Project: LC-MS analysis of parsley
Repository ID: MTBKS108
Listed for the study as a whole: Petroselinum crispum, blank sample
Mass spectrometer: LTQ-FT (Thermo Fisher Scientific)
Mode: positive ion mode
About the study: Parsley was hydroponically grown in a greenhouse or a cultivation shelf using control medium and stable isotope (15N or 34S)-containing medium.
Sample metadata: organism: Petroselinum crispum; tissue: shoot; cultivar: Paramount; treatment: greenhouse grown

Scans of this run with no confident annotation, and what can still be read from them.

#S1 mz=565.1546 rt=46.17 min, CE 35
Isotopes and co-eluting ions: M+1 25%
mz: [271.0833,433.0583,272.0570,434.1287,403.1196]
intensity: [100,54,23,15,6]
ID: Composition C26H29O14+; not identified further. This scan alone may not settle the call.

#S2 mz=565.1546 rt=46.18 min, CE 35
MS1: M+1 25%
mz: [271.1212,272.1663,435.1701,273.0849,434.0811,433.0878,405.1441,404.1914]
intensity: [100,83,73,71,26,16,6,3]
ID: Composition C26H29O14+; not identified further. This scan alone may not settle the call. Some main peaks are unassigned, so the spectrum may be mixed.

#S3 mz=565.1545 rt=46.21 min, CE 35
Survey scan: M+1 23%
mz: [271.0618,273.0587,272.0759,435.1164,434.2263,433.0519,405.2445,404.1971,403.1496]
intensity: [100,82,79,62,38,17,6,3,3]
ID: Best ion formula, uncertain: C26H29O14+. This scan alone may not settle the call.

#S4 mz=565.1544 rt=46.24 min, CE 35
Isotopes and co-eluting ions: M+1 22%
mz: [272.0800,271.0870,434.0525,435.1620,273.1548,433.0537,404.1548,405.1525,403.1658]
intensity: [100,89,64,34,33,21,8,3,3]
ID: Composition C26H29O14+; not identified further. This scan alone may not settle the call. Some main peaks are unassigned, so the spectrum may be mixed.

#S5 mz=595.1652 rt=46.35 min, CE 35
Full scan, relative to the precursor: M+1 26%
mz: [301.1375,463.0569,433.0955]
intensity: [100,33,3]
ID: Best ion formula, uncertain: C27H31O15+. This scan alone may not settle the call. Some main peaks are unassigned, so the spectrum may be mixed.

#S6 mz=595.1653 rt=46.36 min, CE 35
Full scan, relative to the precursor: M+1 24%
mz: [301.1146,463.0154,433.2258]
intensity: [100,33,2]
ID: Best ion formula, uncertain: C27H31O15+. This scan alone may not settle the call.

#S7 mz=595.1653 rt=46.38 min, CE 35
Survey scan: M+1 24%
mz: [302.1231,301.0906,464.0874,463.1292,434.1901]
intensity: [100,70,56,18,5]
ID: Composition C27H31O15+; not identified further. This scan alone may not settle the call.

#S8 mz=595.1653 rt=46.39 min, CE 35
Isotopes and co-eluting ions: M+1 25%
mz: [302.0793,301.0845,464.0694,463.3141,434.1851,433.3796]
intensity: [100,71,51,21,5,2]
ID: Best ion formula, uncertain: C27H31O15+.
